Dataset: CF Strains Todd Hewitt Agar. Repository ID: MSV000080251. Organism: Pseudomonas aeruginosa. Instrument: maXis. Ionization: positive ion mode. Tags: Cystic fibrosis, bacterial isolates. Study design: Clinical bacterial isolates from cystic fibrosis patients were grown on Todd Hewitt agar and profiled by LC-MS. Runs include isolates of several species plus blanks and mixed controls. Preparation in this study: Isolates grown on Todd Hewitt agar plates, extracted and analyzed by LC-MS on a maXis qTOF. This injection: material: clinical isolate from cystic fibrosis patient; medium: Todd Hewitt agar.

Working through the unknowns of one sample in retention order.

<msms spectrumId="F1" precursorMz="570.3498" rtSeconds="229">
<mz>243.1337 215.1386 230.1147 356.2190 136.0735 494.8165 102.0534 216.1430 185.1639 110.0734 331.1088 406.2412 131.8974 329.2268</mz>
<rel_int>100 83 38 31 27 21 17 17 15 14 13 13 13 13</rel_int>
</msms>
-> Tentative composition C27H48N5O8+. Estimated probability 0.55.
Peaks: 356.2190 = C17H30N3O5+; 243.1337 = C11H19N2O4+; 215.1386 = C10H19N2O3+; 185.1639 = C10H21N2O+

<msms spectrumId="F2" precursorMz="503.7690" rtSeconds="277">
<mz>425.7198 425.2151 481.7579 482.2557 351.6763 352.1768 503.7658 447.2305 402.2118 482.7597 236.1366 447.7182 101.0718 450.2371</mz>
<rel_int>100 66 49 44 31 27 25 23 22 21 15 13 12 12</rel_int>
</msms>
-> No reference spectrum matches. No formula scored well. Mass differences fit C6H6 to 425.7198. Low-mass fragments fit 101.0718 C4H9N2O+.

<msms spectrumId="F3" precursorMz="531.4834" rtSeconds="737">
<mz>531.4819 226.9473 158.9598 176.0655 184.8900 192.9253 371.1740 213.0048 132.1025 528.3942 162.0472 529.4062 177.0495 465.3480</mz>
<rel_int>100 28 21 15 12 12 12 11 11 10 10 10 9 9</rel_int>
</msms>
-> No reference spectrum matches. No formula scored well. Low-mass fragments fit 132.1025 C6H14NO2+.
